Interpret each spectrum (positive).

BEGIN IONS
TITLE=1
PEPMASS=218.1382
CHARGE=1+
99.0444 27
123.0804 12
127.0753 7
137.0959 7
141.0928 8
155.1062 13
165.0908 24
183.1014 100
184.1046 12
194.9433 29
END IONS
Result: C10H20NO4+; most likely C10H16O4 as [M+NH4]+. No structure assigned. A better scan would help confirm this. Estimated probability 0.92. It comes off at 1.3 min.
Peaks: 99.0444 C5H7O2+; 127.0753 C7H11O2+; 137.0959 C9H13O+; 155.1062 C9H15O2+; 165.0908 C10H13O2+; 183.1014 C10H15O3+

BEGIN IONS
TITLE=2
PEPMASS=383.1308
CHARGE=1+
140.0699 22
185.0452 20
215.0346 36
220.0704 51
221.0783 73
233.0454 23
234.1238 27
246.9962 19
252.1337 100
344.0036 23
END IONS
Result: Losses from the precursor: C6H10O5 to 221.0783. No confident formula. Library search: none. It comes off at 1.5 min.

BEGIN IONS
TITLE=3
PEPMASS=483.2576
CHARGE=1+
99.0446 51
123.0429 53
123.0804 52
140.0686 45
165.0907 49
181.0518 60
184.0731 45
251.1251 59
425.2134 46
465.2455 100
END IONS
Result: By mass alone: 99.0446 C5H7O2+. No confident formula. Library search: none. It comes off at 2.9 min.

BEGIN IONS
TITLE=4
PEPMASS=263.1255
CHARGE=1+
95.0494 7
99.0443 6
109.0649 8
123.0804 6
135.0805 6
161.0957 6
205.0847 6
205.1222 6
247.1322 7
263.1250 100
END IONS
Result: Ion formula probably C13H20NaO4+. This spectrum alone may not be enough to confirm it. Estimated probability 0.65. It comes off at 3.0 min.
Peaks: 95.0494 C6H7O+; 99.0443 C5H7O2+; 109.0649 C7H9O+; 161.0957 C11H13O+; 205.1222 C13H17O2+; 263.1250 precursor

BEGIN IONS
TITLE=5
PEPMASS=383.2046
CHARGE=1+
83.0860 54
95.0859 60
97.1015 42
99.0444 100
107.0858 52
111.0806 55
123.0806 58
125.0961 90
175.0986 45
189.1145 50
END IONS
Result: By mass alone: 111.0806 C7H11O+, 107.0858 C8H11+, 99.0444 C5H7O2+, 97.1015 C7H13+, 95.0859 C7H11+, 83.0860 C6H11+. Formula candidates: C14H32N4O6P+ (92% of fragment height). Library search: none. It comes off at 3.8 min.

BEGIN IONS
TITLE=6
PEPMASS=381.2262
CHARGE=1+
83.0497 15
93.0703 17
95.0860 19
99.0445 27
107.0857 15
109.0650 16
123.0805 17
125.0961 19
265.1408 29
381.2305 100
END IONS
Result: By mass alone: 109.0650 C7H9O+, 107.0857 C8H11+, 99.0445 C5H7O2+, 95.0860 C7H11+, 93.0703 C7H9+, 83.0497 C5H7O+. No confident formula. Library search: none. It comes off at 3.9 min.

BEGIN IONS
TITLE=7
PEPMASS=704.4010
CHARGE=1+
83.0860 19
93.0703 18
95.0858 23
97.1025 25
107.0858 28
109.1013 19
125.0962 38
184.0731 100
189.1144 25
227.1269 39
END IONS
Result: By mass alone: 109.1013 C8H13+, 107.0858 C8H11+, 95.0858 C7H11+, 93.0703 C7H9+, 83.0860 C6H11+. Formula candidates: C38H58NO11+ (95% of fragment height). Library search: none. It comes off at 4.9 min.

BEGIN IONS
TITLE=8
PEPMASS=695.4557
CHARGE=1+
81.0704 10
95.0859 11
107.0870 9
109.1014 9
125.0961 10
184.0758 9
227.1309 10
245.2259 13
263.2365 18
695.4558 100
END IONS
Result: By mass alone: 109.1014 C8H13+, 95.0859 C7H11+, 81.0704 C6H9+. No confident formula. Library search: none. It comes off at 5.1 min.

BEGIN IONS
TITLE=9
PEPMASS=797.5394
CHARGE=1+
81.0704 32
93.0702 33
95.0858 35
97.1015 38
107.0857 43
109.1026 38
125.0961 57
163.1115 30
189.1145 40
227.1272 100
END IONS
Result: By mass alone: 163.1115 C11H15O+, 107.0857 C8H11+, 97.1015 C7H13+, 95.0858 C7H11+, 93.0702 C7H9+, 81.0704 C6H9+. No confident formula. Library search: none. It comes off at 5.2 min.

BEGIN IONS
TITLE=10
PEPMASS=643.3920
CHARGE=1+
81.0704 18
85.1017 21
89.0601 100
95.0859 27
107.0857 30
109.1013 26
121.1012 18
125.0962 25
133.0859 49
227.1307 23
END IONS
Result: By mass alone: 109.1013 C8H13+, 107.0857 C8H11+, 95.0859 C7H11+, 89.0601 C4H9O2+, 85.1017 C6H13+, 81.0704 C6H9+. No confident formula. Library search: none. It comes off at 5.2 min.

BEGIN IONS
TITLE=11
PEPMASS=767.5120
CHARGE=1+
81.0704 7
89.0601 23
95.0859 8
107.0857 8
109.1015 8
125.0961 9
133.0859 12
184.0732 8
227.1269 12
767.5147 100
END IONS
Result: By mass alone: 109.1015 C8H13+, 107.0857 C8H11+, 95.0859 C7H11+, 89.0601 C4H9O2+, 81.0704 C6H9+. No confident formula. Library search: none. It comes off at 5.4 min.

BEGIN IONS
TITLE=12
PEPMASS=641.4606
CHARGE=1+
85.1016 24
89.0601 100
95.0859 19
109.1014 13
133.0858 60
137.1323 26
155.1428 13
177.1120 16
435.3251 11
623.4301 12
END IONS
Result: Formula candidates: C36H65O9+ (88% of fragment height). If right, neutral C36H64O9, [M+H]+. Under C36H65O9+: peaks explained: 155.1428 C10H19O+, 137.1323 C10H17+, 109.1014 C8H13+, 95.0859 C7H11+, 85.1016 C6H13+. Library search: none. It comes off at 5.5 min.

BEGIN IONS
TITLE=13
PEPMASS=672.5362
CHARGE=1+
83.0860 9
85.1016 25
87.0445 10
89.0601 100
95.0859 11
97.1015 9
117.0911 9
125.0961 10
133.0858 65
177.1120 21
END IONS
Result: By mass alone: 117.0911 C6H13O2+, 97.1015 C7H13+, 95.0859 C7H11+, 89.0601 C4H9O2+, 87.0445 C4H7O2+, 85.1016 C6H13+, 83.0860 C6H11+. No confident formula. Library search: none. It comes off at 5.6 min.

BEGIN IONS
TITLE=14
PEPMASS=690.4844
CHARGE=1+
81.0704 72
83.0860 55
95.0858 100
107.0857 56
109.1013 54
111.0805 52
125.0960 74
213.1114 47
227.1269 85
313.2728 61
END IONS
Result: By mass alone: 111.0805 C7H11O+, 109.1013 C8H13+, 107.0857 C8H11+, 95.0858 C7H11+, 83.0860 C6H11+, 81.0704 C6H9+. No confident formula. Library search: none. It comes off at 5.8 min.

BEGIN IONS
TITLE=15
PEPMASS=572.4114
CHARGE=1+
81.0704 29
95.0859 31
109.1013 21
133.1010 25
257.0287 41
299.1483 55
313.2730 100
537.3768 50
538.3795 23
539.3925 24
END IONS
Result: By mass alone: 109.1013 C8H13+, 95.0859 C7H11+, 81.0704 C6H9+. No confident formula. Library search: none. It comes off at 5.8 min.

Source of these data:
Source given for the study: drinking fountain
Acquired on: Q Exactive
Preparation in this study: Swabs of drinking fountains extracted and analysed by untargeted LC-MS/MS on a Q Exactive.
Material: drinking fountain swab
Setting: public drinking fountain
Study: Wide MS Course Human Habitat Group 5
